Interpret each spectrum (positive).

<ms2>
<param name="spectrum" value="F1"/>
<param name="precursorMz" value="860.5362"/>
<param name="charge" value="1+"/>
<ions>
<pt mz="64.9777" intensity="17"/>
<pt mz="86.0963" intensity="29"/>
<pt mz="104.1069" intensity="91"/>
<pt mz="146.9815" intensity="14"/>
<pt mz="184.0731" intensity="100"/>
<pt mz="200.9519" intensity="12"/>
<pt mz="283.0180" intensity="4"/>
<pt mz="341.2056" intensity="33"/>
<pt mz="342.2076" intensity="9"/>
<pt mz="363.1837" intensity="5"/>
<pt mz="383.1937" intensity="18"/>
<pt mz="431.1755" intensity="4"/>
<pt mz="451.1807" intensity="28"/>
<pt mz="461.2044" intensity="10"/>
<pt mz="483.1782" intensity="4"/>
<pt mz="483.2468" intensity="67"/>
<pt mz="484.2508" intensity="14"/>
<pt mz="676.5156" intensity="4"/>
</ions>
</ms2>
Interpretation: Small ions: 104.1069 C5H14NO+, 86.0963 C5H12N+. tR 6.8 min.

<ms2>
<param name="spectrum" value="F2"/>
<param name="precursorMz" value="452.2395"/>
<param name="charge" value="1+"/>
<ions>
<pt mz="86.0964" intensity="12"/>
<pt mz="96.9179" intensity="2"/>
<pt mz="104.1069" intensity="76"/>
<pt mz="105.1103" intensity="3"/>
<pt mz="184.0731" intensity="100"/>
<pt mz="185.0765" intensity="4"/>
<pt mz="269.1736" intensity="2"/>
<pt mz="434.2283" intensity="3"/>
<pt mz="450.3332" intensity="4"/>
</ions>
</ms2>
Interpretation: C20H39NO8P+; most likely C20H38NO8P as [M+H]+. No structure assigned. Likely class: Glycerophospholipids. Confidence 0.83. tR 6.8 min.
Assigned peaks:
  m/z 184.0731 C5H15NO4P+
  m/z 104.1069 C5H14NO+
  m/z 86.0964 C5H12N+

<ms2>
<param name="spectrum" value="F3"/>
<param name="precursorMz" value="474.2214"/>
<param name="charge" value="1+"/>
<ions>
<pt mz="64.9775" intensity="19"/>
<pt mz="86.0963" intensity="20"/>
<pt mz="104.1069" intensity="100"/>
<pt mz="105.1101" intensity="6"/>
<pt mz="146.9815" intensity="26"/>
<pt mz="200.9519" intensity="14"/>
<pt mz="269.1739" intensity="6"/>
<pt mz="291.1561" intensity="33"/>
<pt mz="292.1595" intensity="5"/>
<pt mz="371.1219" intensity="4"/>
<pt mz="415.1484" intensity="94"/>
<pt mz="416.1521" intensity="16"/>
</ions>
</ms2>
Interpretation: Tentatively the lipid LPC 12:2;O (C20H38NO8P, [M+Na]+). Confidence 0.72. tR 6.8 min.
Assigned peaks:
  m/z 415.1484 C17H29NaO8P+ (C3H9N lost)
  m/z 291.1561 C15H24NaO4+ (C5H14NO4P lost)
  m/z 269.1739 C15H25O4+
  m/z 146.9815 C2H5NaO4P+
  m/z 104.1069 C5H14NO+
  m/z 86.0963 C5H12N+

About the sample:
Organisms in the study include: Aspergillus, Cladosporium
Instrument: Q Exactive Plus
Preparation in this study: Fungal cultures extracted with chloroform:methanol; LC-MS/MS on a Q Exactive Plus.
Study design: Untargeted LC-MS metabolomics of chloroform:methanol extracts of fungi (Aspergillus and Cladosporium) isolated from a cenote, including co-cultures, analysed by molecular networking. Only one run is available, so no comparison is supported.
Extract: chloroform:methanol
Method: Q Exactive Plus
Dataset: Molecular Networking of coculture Aspergillus spp. NCA257, NCA276 and Cladosporium sp. NCA273
Keywords: metabolomics
Accession: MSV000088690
